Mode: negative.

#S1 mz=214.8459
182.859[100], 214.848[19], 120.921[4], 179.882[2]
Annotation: Reads as inorganic or metal-containing ion. This scan alone may not settle the call. The spectrum may be mixed. Eluted at 29.7 min. Energy setting: 21.5.

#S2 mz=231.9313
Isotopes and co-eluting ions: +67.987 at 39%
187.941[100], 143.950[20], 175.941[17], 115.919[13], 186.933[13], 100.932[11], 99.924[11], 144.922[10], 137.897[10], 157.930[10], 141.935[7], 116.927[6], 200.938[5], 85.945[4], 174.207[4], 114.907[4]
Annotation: Reads as inorganic or metal-containing ion. Eluted at 29.7 min. Energy setting: 21.5.

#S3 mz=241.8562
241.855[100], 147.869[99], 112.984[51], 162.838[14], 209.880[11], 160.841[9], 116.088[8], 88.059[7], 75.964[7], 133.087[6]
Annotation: Reads as inorganic or metal-containing ion. This scan alone may not settle the call. Eluted at 29.7 min. Energy setting: 21.5.

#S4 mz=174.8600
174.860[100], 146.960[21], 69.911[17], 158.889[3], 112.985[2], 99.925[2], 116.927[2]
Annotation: Reads as inorganic or metal-containing ion. Eluted at 29.7 min. Energy setting: 21.5.

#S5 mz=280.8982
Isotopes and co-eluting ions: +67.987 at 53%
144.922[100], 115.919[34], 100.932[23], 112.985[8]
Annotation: Reads as inorganic or metal-containing ion. Eluted at 29.7 min. Energy setting: 21.5.

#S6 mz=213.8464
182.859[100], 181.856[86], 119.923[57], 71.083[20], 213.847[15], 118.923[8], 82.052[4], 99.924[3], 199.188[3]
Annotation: Reads as inorganic or metal-containing ion. The spectrum may be mixed. Eluted at 29.7 min. Energy setting: 21.5.

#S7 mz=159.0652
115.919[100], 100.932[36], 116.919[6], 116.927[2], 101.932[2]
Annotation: Reads as inorganic or metal-containing ion. The spectrum may be mixed. Eluted at 29.7 min. Energy setting: 21.5.

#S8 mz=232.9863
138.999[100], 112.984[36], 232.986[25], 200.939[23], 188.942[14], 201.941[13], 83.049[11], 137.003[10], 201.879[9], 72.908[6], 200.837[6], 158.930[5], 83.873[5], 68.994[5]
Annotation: Reads as inorganic or metal-containing ion. This scan alone may not settle the call. The spectrum may be mixed. Eluted at 29.7 min. Energy setting: 21.5.

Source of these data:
Organism: Solanum lycopersicum
MS platform: Thermo Q Exactive Plus Orbitrap
Study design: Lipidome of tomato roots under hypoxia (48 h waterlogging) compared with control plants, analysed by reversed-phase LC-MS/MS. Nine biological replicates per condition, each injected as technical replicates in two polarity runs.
Sample: extract: isopropanol/chloroform/methanol lipid extraction; material: roots; strain: Moneymaker; treatment: hypoxia (48 h waterlogging); method: C30 reversed phase, negative mode
Dataset: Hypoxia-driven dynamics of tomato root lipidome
